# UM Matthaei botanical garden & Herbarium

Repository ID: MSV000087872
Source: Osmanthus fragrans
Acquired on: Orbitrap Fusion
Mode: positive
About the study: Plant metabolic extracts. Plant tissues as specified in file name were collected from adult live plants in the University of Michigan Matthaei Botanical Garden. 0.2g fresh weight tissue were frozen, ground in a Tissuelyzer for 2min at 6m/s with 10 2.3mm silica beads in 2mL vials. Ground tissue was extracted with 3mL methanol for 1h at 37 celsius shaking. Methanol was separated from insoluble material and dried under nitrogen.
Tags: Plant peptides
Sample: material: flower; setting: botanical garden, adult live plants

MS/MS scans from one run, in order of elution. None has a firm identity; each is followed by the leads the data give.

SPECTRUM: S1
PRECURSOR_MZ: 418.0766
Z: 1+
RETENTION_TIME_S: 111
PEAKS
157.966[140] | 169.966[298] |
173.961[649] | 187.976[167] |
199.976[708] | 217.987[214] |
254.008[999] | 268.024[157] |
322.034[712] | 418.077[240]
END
Probably not a sample metabolite as such: iron adduct ion, FeC12H26O12+. (p = 0.80)

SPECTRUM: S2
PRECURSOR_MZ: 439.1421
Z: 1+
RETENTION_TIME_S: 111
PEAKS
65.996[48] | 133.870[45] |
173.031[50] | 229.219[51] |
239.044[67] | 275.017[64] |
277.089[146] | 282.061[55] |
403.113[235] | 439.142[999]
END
The ion is C15H28NaO13+. This ion alone may not settle the call.

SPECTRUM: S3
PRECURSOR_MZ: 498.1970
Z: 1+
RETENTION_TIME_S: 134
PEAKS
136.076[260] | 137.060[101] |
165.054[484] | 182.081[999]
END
Best ion formula, uncertain: C23H32NO11+. (p = 0.53).
Peak formulas, by exact mass: 136.076 C8H10NO+; 137.060 C8H9O2+; 165.054 C9H9O3+; 182.081 C9H12NO3+

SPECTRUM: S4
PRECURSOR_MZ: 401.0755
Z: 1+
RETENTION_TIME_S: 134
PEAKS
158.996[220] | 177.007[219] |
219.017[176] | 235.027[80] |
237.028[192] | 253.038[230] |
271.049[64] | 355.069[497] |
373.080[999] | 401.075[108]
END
Precursor loses CO to 373.080, CH2O2 to 355.069. No formula scored well. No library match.

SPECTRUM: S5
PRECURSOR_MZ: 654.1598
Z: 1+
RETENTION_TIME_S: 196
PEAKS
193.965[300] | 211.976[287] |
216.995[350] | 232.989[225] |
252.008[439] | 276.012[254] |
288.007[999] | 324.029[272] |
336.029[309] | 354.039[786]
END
Ranked ion formulas (unconfirmed): C27H32N3O14S+ (100% of fragment height). The first would be C27H31N3O14S as [M+H]+. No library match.

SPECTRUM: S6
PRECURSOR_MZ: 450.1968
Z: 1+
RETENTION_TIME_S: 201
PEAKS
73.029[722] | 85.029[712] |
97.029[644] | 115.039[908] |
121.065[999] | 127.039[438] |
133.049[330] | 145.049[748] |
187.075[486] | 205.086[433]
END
Tentatively OCC1OC(OCCc2ccc(O)cc2)C(OC2OCC(O)C(O)C2O)C(O)C1O or a related isomer (C19H28O11, [M+NH4]+). Class: Organooxygen compounds. (p = 0.52).
Peak formulas, by exact mass: 73.029 C3H5O2+; 85.029 C4H5O2+; 97.029 C5H5O2+; 115.039 C5H7O3+; 121.065 C8H9O+; 127.039 C6H7O3+; 133.049 C5H9O4+; 145.049 C6H9O4+; 187.075 C12H11O2+; 205.086 C12H13O3+
Candidates for C19H28O11 [M+NH4]+, with the chance of each: OCC1OC(OCCc2ccc(O)cc2)C(OC2OCC(O)C(O)C2O)C(O)C1O 29%; OCCc1ccc(OC2OC(COC3OCC(O)C(O)C3O)C(O)C(O)C2O)cc1 9%; Oc1ccc(CCOC2OC(COC3OCC(O)C(O)C3O)C(O)C(O)C2O)cc1 8%; Darendoside A, OCC1OC(OCCc2ccc(O)cc2)C(OC2OCC(O)(CO)C2O)C(O)C1O 3%; none of these 51%

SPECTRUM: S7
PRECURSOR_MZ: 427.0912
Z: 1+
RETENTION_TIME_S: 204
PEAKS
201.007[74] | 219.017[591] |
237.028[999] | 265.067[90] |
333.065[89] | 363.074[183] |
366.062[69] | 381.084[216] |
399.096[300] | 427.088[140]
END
Likely metal adduct ion. (p = 0.66)

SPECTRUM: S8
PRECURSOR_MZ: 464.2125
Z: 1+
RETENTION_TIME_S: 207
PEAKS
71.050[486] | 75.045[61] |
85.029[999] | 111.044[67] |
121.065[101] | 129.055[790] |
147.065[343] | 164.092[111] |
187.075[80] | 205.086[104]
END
Tentatively CC1OC(OCC2OC(OCCc3ccc(O)cc3)C(O)C(O)C2O)C(O)C(O)C1O or a related isomer (C20H30O11, [M+NH4]+). Class: Organooxygen compounds. (p = 0.51).
Peak formulas, by exact mass: 71.050 C4H7O+; 75.045 C3H7O2+; 85.029 C4H5O2+; 111.044 C6H7O2+; 121.065 C8H9O+; 129.055 C6H9O3+; 147.065 C6H11O4+; 164.092 C6H14NO4+; 187.075 C12H11O2+; 205.086 C12H13O3+
Candidates for C20H30O11 [M+NH4]+, with the chance of each: crosatoside B, CC1OC(OC2C(OCCc3ccc(O)cc3)OC(CO)C(O)C2O)C(O)C(O)C1O 8%; CC1OC(OCC2OC(Oc3ccc(CCO)cc3)C(O)C(O)C2O)C(O)C(O)C1O 7%; CC1OC(OCC2OC(OCCc3ccc(O)cc3)C(O)C(O)C2O)C(O)C(O)C1O 5%; none of these 80%

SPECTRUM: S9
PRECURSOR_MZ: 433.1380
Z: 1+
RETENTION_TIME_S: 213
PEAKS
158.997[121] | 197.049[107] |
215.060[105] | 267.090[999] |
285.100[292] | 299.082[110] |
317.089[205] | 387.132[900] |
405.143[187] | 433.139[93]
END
Likely metal adduct ion. (p = 0.78)

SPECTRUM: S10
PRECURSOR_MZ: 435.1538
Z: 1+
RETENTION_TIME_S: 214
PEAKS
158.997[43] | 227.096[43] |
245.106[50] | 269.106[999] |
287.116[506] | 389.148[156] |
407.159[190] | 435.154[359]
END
Likely metal adduct ion. (p = 0.74)

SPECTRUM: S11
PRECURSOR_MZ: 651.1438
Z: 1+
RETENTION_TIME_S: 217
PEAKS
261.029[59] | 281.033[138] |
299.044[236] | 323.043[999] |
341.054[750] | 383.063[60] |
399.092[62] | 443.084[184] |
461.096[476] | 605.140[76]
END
Best ion formula, uncertain: C27H30NaO17+. What was isolated is the M+2 isotope of that ion.

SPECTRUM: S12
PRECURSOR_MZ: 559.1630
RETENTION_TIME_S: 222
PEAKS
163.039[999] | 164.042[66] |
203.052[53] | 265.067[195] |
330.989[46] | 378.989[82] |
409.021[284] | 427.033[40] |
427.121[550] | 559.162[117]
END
Best ion formula, uncertain: C22H32NaO15+. (p = 0.55).
Peak formulas, by exact mass: 163.039 C9H7O3+; 203.052 C6H12NaO6+; 265.067 C11H14NaO6+; 409.021 C11H14NaO15+; 427.121 C17H24NaO11+; 559.162 precursor

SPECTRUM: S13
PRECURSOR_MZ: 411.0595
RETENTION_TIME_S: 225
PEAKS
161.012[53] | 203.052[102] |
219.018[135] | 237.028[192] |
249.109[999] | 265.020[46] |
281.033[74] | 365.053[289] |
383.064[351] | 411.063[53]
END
Precursor loses CO to 383.064, CH2O2 to 365.053. No formula scored well. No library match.

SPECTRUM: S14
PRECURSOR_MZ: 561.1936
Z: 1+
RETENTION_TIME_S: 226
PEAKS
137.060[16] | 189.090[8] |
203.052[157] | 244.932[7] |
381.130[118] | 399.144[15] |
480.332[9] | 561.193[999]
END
Likely Tanegoside (Not validated), COc1cc(C2OCC(C(OC3OC(CO)C(O)C(O)C3O)c3ccc(O)c(OC)c3)C2CO)ccc1O or a close isomer (C26H34O12, [M+Na]+). Class: Lignan glycosides. (p = 0.84).
Peak formulas, by exact mass: 137.060 C8H9O2+; 189.090 C12H13O2+; 203.052 C6H12NaO6+; 381.130 C20H22NaO6+; 399.144 C22H23O7+; 561.193 precursor
Candidates for C26H34O12 [M+Na]+, with the chance of each: Tanegoside (Not validated), COc1cc(C2OCC(C(OC3OC(CO)C(O)C(O)C3O)c3ccc(O)c(OC)c3)C2CO)ccc1O 18%; none of these 82%

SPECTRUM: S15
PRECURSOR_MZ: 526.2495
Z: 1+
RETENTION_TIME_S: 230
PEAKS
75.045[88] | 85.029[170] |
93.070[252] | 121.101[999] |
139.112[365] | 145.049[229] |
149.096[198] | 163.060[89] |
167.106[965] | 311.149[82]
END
Tentatively CC(=CCOC1OC(CO)C(O)C(O)C1O)CCC=C(C)C(=O)OC1OC(CO)C(O)C(O)C1O or a related isomer (C22H36O13, [M+NH4]+). (p = 0.51).
Peak formulas, by exact mass: 75.045 C3H7O2+; 85.029 C4H5O2+; 93.070 C7H9+; 121.101 C9H13+; 139.112 C9H15O+; 145.049 C6H9O4+; 149.096 C10H13O+; 163.060 C6H11O5+; 167.106 C10H15O2+
Candidates for C22H36O13 [M+NH4]+, with the chance of each: CC(=CCOC1OC(CO)C(O)C(O)C1O)CCC=C(C)C(=O)OC1OC(CO)C(O)C(O)C1O 20%; 6-O-Oleuropeoylsucrose, CC(C)(O)C1CC=C(C(=O)OCC2OC(OC3(CO)OC(CO)C(O)C3O)C(O)C(O)C2O)CC1 3%; none of these 77%

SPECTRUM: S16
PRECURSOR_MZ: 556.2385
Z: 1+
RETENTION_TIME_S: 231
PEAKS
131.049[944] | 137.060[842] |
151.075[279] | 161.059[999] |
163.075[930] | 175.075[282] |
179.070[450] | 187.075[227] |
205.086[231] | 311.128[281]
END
Tentatively COc1cc(C(OC2OC(CO)C(O)C(O)C2O)C(CO)Oc2ccc(C=CCO)cc2OC)ccc1O or a related isomer (C26H34O12, [M+NH4]+). (p = 0.53).
Peak formulas, by exact mass: 131.049 C9H7O+; 137.060 C8H9O2+; 151.075 C9H11O2+; 161.059 C10H9O2+; 163.075 C10H11O2+; 175.075 C11H11O2+; 179.070 C10H11O3+; 187.075 C12H11O2+; 205.086 C12H13O3+
Candidates for C26H34O12 [M+NH4]+, with the chance of each: Citrusin A, COc1cc(C=CCO)ccc1OC(CO)C(O)c1ccc(OC2OC(CO)C(O)C(O)C2O)c(OC)c1 30%; COc1ccc(C(OC2OC(CO)C(O)C(O)C2O)C(CO)Oc2ccc(C=CCO)cc2OC)cc1O 13%; COc1cc(C(OC2OC(CO)C(O)C(O)C2O)C(CO)Oc2ccc(C=CCO)cc2OC)ccc1O 11%; COc1cc(C(O)C(CO)Oc2ccc(C=CCOC3OC(CO)C(O)C(O)C3O)cc2OC)ccc1O 7%; COc1cc(C(O)C(COC2OC(CO)C(O)C(O)C2O)Oc2ccc(C=CCO)cc2OC)ccc1O 7%; none of these 32%

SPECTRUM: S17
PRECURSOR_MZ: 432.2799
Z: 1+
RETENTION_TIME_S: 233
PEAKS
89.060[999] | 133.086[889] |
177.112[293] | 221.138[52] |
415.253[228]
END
Likely Nonaethylene glycol, OCCOCCOCCOCCOCCOCCOCCOCCOCCO (C18H38O10, [M+NH4]+). (p = 0.88).
Peak formulas, by exact mass: 89.060 C4H9O2+ (piece *CCOCCO); 133.086 C6H13O3+ (piece *CCOCCOCCO); 177.112 C8H17O4+ (piece *CCOCCOCCOCCO); 221.138 C10H21O5+ (piece *CCOCCOCCOCCOCCO); 415.253 C18H39O10+ (NH3 lost)
Candidates for C18H38O10 [M+NH4]+, with the chance of each: Nonaethylene glycol, OCCOCCOCCOCCOCCOCCOCCOCCOCCO 88%; none of these 12%

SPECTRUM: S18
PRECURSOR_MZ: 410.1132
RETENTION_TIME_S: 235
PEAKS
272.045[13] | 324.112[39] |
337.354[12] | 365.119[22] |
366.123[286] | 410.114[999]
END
The ion is C17H22NaO10+. What was isolated is the M+1 isotope of that ion.

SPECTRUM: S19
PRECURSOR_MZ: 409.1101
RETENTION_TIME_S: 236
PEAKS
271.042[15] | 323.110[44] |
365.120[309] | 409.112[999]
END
Tentatively O=C(O)CC(=O)OCC1OC(OCCc2ccc(O)cc2)C(O)C(O)C1O or a related isomer (C17H22O10, [M+Na]+). (p = 0.52).
Peak formulas, by exact mass: 271.042 C9H12NaO8+; 323.110 C14H20NaO7+ (C3H2O3 lost); 365.120 C16H22NaO8+ (CO2 lost); 409.112 precursor
Candidates for C17H22O10 [M+Na]+, with the chance of each: O=C(O)CC(=O)OCC1OC(OCCc2ccc(O)cc2)C(O)C(O)C1O 40%; O=C(O)CC(=O)OCC1OC(Oc2ccc(CCO)cc2)C(O)C(O)C1O (in silico) 5%; none of these 55%

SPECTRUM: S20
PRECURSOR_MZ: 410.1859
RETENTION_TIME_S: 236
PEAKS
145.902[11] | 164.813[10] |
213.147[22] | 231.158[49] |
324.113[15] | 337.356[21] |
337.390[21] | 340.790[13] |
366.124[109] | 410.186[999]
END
Likely formula C26H23N3O2 ([M+H]+, ion C26H24N3O2+).

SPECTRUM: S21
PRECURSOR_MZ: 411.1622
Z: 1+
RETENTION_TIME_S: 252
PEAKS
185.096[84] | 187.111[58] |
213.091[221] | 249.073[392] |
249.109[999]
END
Best ion formula, uncertain: C18H28NaO9+. (p = 0.77).
Peak formulas, by exact mass: 185.096 C13H13O+; 187.111 C13H15O+; 213.091 C14H13O2+; 249.073 C11H14NaO5+; 249.109 C12H18NaO4+

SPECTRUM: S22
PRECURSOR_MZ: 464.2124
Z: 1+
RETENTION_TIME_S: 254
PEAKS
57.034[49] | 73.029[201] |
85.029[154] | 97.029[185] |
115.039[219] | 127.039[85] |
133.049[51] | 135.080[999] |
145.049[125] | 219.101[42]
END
Tentatively COc1ccc(CCOC2OC(COC3OC(CO)C(O)C3O)C(O)C(O)C2O)cc1 or a related isomer (C20H30O11, [M+NH4]+). Class: Organooxygen compounds. (p = 0.51).
Peak formulas, by exact mass: 57.034 C3H5O+; 73.029 C3H5O2+; 85.029 C4H5O2+; 97.029 C5H5O2+; 115.039 C5H7O3+; 127.039 C6H7O3+; 133.049 C5H9O4+; 135.080 C9H11O+; 145.049 C6H9O4+; 219.101 C13H15O3+
Candidates for C20H30O11 [M+NH4]+, with the chance of each: COc1ccc(CCOC2OC(COC3OC(CO)C(O)C3O)C(O)C(O)C2O)cc1 36%; COc1ccc(CCOC2OC(COC3OCC(O)C(O)C3O)C(O)C(O)C2O)cc1 4%; none of these 60%

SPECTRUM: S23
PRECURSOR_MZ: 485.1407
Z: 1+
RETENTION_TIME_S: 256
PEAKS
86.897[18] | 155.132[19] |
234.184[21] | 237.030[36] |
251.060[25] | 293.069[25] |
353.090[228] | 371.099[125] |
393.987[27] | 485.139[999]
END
Best ion formula, uncertain: C20H30KO11+. This ion alone may not settle the call.

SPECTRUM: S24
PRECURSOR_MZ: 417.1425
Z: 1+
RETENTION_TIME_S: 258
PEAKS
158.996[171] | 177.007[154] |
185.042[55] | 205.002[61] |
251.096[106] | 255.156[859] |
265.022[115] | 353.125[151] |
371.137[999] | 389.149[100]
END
Precursor loses CO to 389.149, CH2O2 to 371.137, CH2O2 + H2O to 353.125. No formula scored well. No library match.

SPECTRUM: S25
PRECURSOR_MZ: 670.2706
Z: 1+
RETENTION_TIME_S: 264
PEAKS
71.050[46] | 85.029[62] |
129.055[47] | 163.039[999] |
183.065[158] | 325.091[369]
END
Best ion formula, uncertain: C31H44NO15+. (p = 0.64).
Peak formulas, by exact mass: 71.050 C4H7O+; 85.029 C4H5O2+; 129.055 C6H9O3+; 163.039 C9H7O3+; 183.065 C9H11O4+; 325.091 C15H17O8+

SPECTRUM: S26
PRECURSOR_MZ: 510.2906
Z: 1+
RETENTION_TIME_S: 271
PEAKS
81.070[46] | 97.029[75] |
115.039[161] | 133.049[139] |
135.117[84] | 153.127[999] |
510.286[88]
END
Best ion formula, uncertain: C23H44NO11+. (p = 0.61).
Peak formulas, by exact mass: 81.070 C6H9+; 97.029 C5H5O2+; 115.039 C5H7O3+; 133.049 C5H9O4+; 135.117 C10H15+; 153.127 C10H17O+; 510.286 precursor

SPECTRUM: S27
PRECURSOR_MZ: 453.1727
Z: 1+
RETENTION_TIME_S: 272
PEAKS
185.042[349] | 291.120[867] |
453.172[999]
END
Likely formula C20H30O10 ([M+Na]+, ion C20H30NaO10+). (p = 0.85).
Peak formulas, by exact mass: 185.042 C6H10NaO5+; 291.120 C14H20NaO5+; 453.172 precursor

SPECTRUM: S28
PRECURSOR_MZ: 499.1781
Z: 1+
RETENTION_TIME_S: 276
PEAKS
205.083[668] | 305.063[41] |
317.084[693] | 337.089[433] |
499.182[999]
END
Ranked ion formulas (unconfirmed): C21H32NaO12+ (100% of fragment height). The first would be C21H32O12 as [M+Na]+. Under C21H32NaO12+: fragment formulas: 337.089 C14H18NaO8+, 317.084 C11H18NaO9+, 305.063 C13H14NaO7+, 205.083 C10H14NaO3+. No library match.

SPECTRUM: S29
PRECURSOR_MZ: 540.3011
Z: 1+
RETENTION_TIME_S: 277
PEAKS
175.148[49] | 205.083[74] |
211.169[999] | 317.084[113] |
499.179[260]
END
Likely formula C24H42O12 ([M+NH4]+, ion C24H46NO12+). (p = 0.81).
Peak formulas, by exact mass: 175.148 C13H19+; 211.169 C13H23O2+
Candidates for C24H42O12 [M+NH4]+, with the chance of each: CC1CCC2(O1)C(C)(C)CC(OC1OC(COC3OCC(O)(CO)C3O)C(O)C(O)C1O)CC2(C)O 20%; none of these 80%

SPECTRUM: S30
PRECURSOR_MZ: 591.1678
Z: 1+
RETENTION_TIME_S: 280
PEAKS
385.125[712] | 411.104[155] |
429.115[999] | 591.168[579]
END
Likely formula C26H32O14 ([M+Na]+, ion C26H32NaO14+). (p = 0.74).
Peak formulas, by exact mass: 385.125 C19H22NaO7+; 411.104 C20H20NaO8+; 429.115 C20H22NaO9+; 591.168 precursor
